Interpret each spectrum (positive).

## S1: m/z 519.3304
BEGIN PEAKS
329.210 / 100% <C21H29O3+ (loss of C9H18O4)>
347.221 / 89% <C21H31O4+ (loss of C9H16O3)>
189.163 / 52% <C14H21+>
311.200 / 29% <C21H27O2+>
109.101 / 25% <C8H13+>
147.116 / 23% <C11H15+>
123.044 / 23% <C7H7O2+>
481.255 / 22%
121.101 / 21%
141.054 / 20% <C7H9O3+>
479.274 / 18%
119.085 / 18% <C9H11+>
187.148 / 18% <C14H19+>
184.073 / 16% <C9H12O4+•>
221.116 / 16% <C13H17O3+>
306.278 / 15%
433.292 / 14%
145.101 / 14% <C11H13+>
243.137 / 12% <C16H19O2+>
330.213 / 12%
348.224 / 11%
293.189 / 11%
END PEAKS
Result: Best ion formula, uncertain: C30H47O7+. Estimated probability 0.84. RT = 6.7 min

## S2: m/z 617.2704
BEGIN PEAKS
203.179 / 100% <C15H23+>
599.263 / 50%
189.163 / 36% <C14H21+>
271.059 / 36% <C15H11O5+>
329.211 / 35% <C21H29O3+>
147.117 / 34% <C11H15+>
95.085 / 34% <C7H11+>
201.163 / 29% <C15H21+>
307.226 / 27% <C19H31O3+>
119.085 / 26% <C9H11+>
133.101 / 25% <C10H13+>
187.148 / 25% <C14H19+>
81.070 / 23% <C6H9+>
109.101 / 23% <C8H13+>
145.101 / 22% <C11H13+>
617.273 / 22% <precursor>
161.132 / 20% <C12H17+>
121.101 / 18%
59.049 / 18% <C3H7O+>
137.060 / 17% <C8H9O2+>
289.070 / 16% <C15H13O6+>
105.070 / 16% <C8H9+>
END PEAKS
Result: Best ion formula, uncertain: C34H42NaO9+. Another ion of the same compound would help confirm this. Estimated probability 0.52. RT = 7.3 min

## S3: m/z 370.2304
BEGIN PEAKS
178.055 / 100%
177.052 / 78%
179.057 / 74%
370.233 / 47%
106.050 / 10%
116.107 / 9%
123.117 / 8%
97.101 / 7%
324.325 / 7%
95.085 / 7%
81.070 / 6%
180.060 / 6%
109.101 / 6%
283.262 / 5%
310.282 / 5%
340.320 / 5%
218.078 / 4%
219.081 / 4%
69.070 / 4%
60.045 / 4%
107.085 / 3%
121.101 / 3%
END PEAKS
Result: By mass alone: 123.117 C9H15+, 116.107 C6H14NO+, 109.101 C8H13+, 106.050 C3H8NO3+, 97.101 C7H13+, 95.085 C7H11+, 81.070 C6H9+. No confident formula. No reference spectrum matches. RT = 7.4 min

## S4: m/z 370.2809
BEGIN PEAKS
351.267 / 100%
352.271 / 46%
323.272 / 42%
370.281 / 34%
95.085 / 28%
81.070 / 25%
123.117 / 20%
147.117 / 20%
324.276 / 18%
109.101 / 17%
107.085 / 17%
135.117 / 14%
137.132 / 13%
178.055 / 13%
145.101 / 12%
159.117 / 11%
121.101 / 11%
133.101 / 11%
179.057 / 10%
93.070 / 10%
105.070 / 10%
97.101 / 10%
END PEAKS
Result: Best ion formula, uncertain: C25H37O2+. What was isolated is the M+1 isotope of that ion. Estimated probability 0.83. RT = 7.5 min

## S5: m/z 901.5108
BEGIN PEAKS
901.510 / 100% <precursor>
621.270 / 28% <C26H46NaO15+>
683.358 / 17% <C33H56NaO13+>
459.218 / 9% <C20H36NaO10+>
405.135 / 8% <C15H26NaO11+>
521.307 / 8% <C27H46NaO8+>
739.458 / 5% <C38H68NaO12+ (loss of C6H10O5)>
347.095 / 5% <C12H20NaO10+>
684.362 / 4%
85.028 / 4% <C4H5O2+>
622.273 / 4%
91.039 / 4% <C3H7O3+>
109.101 / 4% <C8H13+>
97.028 / 3% <C5H5O2+>
71.049 / 2% <C4H7O+>
67.054 / 2% <C5H7+>
243.084 / 2% <C9H16NaO6+>
73.028 / 2% <C3H5O2+>
127.039 / 2% <C6H7O3+>
95.085 / 2% <C7H11+>
137.096 / 2% <C9H13O+>
81.070 / 2% <C6H9+>
END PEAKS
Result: C44H78NaO17+; most likely C44H78O17 as [M+Na]+. No structure assigned. Another ion of the same compound would help confirm this. Estimated probability 0.75. RT = 7.5 min

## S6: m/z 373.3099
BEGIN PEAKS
196.097 / 100%
373.308 / 65% <precursor>
161.132 / 61% <C12H17+>
179.143 / 53% <C12H19O+ (loss of C13H22O)>
95.085 / 52% <C7H11+>
122.054 / 52%
123.117 / 52% <C9H15+>
121.101 / 50%
81.070 / 48% <C6H9+>
178.086 / 43%
135.117 / 43% <C10H15+>
107.085 / 39% <C8H11+>
109.101 / 36% <C8H13+>
149.132 / 34% <C11H17+>
355.299 / 33% <C25H39O+ (loss of H2O)>
119.085 / 31% <C9H11+>
229.194 / 29% <C17H25+ (loss of C8H16O2)>
153.127 / 28% <C10H17O+>
217.195 / 25% <C16H25+ (loss of C9H16O2)>
177.163 / 25% <C13H21+ (loss of C12H20O2)>
175.148 / 25% <C13H19+ (loss of C12H22O2)>
337.288 / 24% <C25H37+ (loss of 2 H2O)>
END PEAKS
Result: Ion formula C25H41O2+; adduct and structure open. Estimated probability 1.00. RT = 8.2 min

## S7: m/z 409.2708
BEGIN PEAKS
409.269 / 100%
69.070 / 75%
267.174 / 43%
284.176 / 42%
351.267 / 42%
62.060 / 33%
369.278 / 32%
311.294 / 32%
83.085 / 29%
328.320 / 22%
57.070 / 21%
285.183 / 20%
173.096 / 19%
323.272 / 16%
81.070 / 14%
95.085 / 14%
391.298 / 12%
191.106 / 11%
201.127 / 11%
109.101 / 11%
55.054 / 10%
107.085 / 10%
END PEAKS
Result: Losses from the precursor: H3PO4 to 311.294. By mass alone: 109.101 C8H13+, 107.085 C8H11+, 95.085 C7H11+, 83.085 C6H11+, 81.070 C6H9+, 69.070 C5H9+, 62.060 C2H8NO+, 57.070 C4H9+, 55.054 C4H7+. No confident formula. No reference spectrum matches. RT = 8.4 min

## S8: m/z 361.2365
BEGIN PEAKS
123.044 / 100% <C7H7O2+>
345.205 / 75% <C21H29O4+ (loss of CH4)>
81.070 / 56% <C6H9+>
327.195 / 53% <C21H27O3+ (loss of CH6O)>
95.049 / 51% <C6H7O+>
223.169 / 50% <C14H23O2+ (loss of C8H10O2)>
95.085 / 45% <C7H11+>
296.164 / 44%
109.101 / 43% <C8H13+>
107.085 / 33% <C8H11+>
309.184 / 32% <C21H25O2+ (loss of CH8O2)>
205.158 / 32% <C14H21O+ (loss of C8H12O3)>
322.180 / 29%
126.055 / 28%
141.054 / 27% <C7H9O3+>
147.116 / 26% <C11H15+>
203.179 / 24% <C15H23+ (loss of C7H10O4)>
145.101 / 23% <C11H13+>
119.085 / 22% <C9H11+>
201.091 / 22% <C13H13O2+ (loss of C9H20O2)>
121.101 / 22%
155.070 / 22% <C8H11O3+>
END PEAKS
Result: C22H33O4+; most likely C22H32O4 as [M+H]+. No structure assigned. Class: Prenol lipids. Estimated probability 0.84. RT = 8.4 min

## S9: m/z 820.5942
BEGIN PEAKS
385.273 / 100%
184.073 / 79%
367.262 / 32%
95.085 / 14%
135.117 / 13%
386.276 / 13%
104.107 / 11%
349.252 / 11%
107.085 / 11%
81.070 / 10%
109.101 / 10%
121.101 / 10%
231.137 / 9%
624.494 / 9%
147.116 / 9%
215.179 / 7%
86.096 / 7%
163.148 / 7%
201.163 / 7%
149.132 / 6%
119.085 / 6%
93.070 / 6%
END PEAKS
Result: By mass alone: 163.148 C12H19+, 149.132 C11H17+, 147.116 C11H15+, 135.117 C10H15+, 119.085 C9H11+, 109.101 C8H13+, 107.085 C8H11+, 104.107 C5H14NO+, 95.085 C7H11+, 93.070 C7H9+, 86.096 C5H12N+, 81.070 C6H9+. No confident formula. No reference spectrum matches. RT = 9.2 min

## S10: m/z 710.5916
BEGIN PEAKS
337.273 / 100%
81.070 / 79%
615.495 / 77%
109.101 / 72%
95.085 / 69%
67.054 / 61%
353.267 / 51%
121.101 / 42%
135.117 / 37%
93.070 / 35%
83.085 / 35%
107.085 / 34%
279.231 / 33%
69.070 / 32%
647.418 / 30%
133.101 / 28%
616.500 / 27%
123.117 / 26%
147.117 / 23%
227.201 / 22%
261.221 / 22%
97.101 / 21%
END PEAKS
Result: By mass alone: 147.117 C11H15+, 135.117 C10H15+, 133.101 C10H13+, 123.117 C9H15+, 109.101 C8H13+, 107.085 C8H11+, 97.101 C7H13+, 95.085 C7H11+, 93.070 C7H9+, 83.085 C6H11+, 81.070 C6H9+, 69.070 C5H9+, 67.054 C5H7+. No confident formula. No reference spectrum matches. RT = 10.0 min

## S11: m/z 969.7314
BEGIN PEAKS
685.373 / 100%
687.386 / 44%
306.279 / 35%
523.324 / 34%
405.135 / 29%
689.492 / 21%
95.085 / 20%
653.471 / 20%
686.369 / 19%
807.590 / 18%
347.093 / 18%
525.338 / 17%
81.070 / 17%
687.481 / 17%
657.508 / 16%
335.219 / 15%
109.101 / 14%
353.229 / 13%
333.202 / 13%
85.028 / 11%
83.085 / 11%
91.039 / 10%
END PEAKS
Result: By mass alone: 109.101 C8H13+, 95.085 C7H11+, 91.039 C3H7O3+, 85.028 C4H5O2+, 83.085 C6H11+, 81.070 C6H9+. No confident formula. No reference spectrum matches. RT = 11.3 min

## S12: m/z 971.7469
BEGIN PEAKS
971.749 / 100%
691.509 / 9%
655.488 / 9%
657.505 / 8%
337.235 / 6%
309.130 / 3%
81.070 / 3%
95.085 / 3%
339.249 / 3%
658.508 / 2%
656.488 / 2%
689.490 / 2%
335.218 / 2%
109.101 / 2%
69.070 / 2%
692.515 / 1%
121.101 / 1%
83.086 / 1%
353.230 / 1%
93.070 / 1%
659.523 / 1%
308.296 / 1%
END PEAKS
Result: By mass alone: 109.101 C8H13+, 95.085 C7H11+, 93.070 C7H9+, 83.086 C6H11+, 81.070 C6H9+, 69.070 C5H9+. No confident formula. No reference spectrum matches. RT = 11.5 min

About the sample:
Source: Alternaria
Mass spectrometer: Q Exactive
Sample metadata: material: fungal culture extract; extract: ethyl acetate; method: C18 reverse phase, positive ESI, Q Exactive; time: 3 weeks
Data set: Chemical and Genetic Fungal Diversity
